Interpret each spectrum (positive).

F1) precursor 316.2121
    84.0816|5 C5H10N+
    99.0443|10 C5H7O2+
    102.0921|5 C5H12NO+
    115.0385|17 C5H7O3+
    144.0640|6
    159.0651|63 C7H11O4+
    160.0640|6
    176.0916|25 C7H14NO4+
    216.1226|100 C10H18NO4+
    217.1260|8
    316.2102|27 C16H30NO5+ (precursor)
Annotation: [M+H]+ of C16H29NO5; best candidate, uncertain: COC(=O)CCC(=O)OCCN1C(C)(C)CC(O)CC1(C)C. Confidence 0.64. RT = 2.2 min.
Chance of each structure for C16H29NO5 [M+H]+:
  COC(=O)CCC(=O)OCCN1C(C)(C)CC(O)CC1(C)C 0.64
  C=C(CC(=O)OC)OOCCN1C(C)(C)CC(O)CC1(C)C 0.06
  COC(=O)CCC(=O)OCCN1C(C)(C)CCC(O)C1(C)C 0.03
  not listed 0.27

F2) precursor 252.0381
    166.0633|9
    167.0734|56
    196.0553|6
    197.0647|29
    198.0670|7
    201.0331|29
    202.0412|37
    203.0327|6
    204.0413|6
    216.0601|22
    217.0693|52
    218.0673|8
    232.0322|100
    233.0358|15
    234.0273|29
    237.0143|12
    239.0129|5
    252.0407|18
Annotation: Losses from the precursor: H2O to 234.0273, HF to 232.0322, HCl to 216.0601. No formula scored well. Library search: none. RT = 6.5 min

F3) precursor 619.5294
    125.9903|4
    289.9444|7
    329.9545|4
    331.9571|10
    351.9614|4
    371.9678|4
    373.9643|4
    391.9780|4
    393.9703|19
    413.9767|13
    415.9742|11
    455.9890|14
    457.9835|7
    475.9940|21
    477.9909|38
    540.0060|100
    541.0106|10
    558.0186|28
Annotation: The ion is C39H71O5+. Some main peaks are unassigned, so the spectrum may be mixed. RT = 10.8 min

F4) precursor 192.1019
    106.0642|8 C7H8N+ loss of C4H6O2
    107.0491|8 C7H7O+ loss of C4H7NO
    107.0734|9 C7H9N+•
    108.0802|21 C7H10N+ loss of C4H4O2
    117.0580|5
    122.0588|13
    134.0596|35 C8H8NO+ loss of C3H6O
    135.0447|6 C8H7O2+ loss of C3H7N
    135.0678|4
    139.0640|3
    148.0739|4
    149.0833|6 C9H11NO+•
    150.0902|52 C9H12NO+ loss of C2H2O
    151.0933|10
    164.0685|7
    174.0923|5
    181.0734|21
    192.1016|100 C11H14NO2+ (precursor)
Annotation: Best ion formula, uncertain: C11H14NO2+. This spectrum alone may not be enough to confirm it. Confidence 0.75. RT = 3.0 min

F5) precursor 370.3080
    90.0563|11
    117.0702|5 C9H9+
    132.0761|100 C4H10N3O2+
Annotation: C20H40N3O3+; most likely C20H39N3O3 as [M+H]+. No structure assigned. This scan alone may not settle the call. Confidence 0.70. RT = 7.1 min

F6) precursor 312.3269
    81.0692|2 C6H9+
    83.0848|2 C6H11+
    88.0763|11 C4H10NO+
    102.0915|5 C5H12NO+
    116.0999|2
    130.1172|2
    144.1394|3
    167.1445|2
    214.2154|2 C13H28NO+ loss of C7H14
    312.3255|100 C20H42NO+ (precursor)
Annotation: C20H42NO+; most likely C20H41NO as [M+H]+. No structure assigned. Confidence 0.84. RT = 9.6 min

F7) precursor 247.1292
    72.0806|44 C4H10N+
    73.0848|4
    84.0446|100 C4H6NO+
    85.0280|6 C4H5O2+
    85.0470|5
    102.0544|3
    110.0948|5
    118.0854|15 C5H12NO2+
    130.0486|16
    132.0650|6 C5H10NO3+
    137.1050|8
    138.0953|5
    146.1180|11 C7H16NO2+
    156.1013|31 C8H14NO2+ loss of C2H5NO3
    184.0960|80 C9H14NO3+ loss of CH5NO2
    185.0996|8
    230.1026|10 C10H16NO5+ loss of NH3
Annotation: [M+H]+ of C10H18N2O5; best candidate, uncertain: gamma-glutamylvaline, CC(C)C(NC(=O)CCC(N)C(=O)O)C(=O)O. Class: Carboxylic acids and derivatives. Confidence 0.55. RT = 0.5 min.
Chance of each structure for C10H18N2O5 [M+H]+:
  gamma-glutamylvaline, CC(C)C(NC(=O)CCC(N)C(=O)O)C(=O)O 0.55
  2-amino-5-[[(1S)-1-carboxybutyl]amino]-5-oxopentanoic acid, CCCC(NC(=O)CCC(N)C(=O)O)C(=O)O 0.04
  H-glu-val-oh, CC(C)C(NC(=O)C(N)CCC(=O)O)C(=O)O 0.03
  not listed 0.38

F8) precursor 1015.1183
    113.0231|5 C5H5O3+
    131.0358|4
    141.0157|5 C4H4F3O2+
    159.0260|9
    248.0077|12
    253.0728|4 C12H14ClN2O2+
    268.0316|6
    270.0338|5
    288.0386|22
    314.0187|6
    332.0305|100
    333.0321|10
    334.0280|24
    335.0319|7
    464.0687|5
    508.0621|64
    509.0656|12
    510.0622|16
Annotation: Best ion formula, uncertain: C40H35Cl2F6N2O18+. This ion alone may not settle the call. Confidence 0.68. RT = 5.3 min

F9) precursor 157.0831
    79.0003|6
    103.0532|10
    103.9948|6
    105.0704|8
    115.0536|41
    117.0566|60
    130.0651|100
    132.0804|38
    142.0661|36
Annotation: No formula scored well. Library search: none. RT = 1.1 min

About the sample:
Organism: Homo sapiens
MS platform: maXis
Material: blood plasma
Clinical group: HIV+, Current MDD
Mdd onset: After HIV
Project: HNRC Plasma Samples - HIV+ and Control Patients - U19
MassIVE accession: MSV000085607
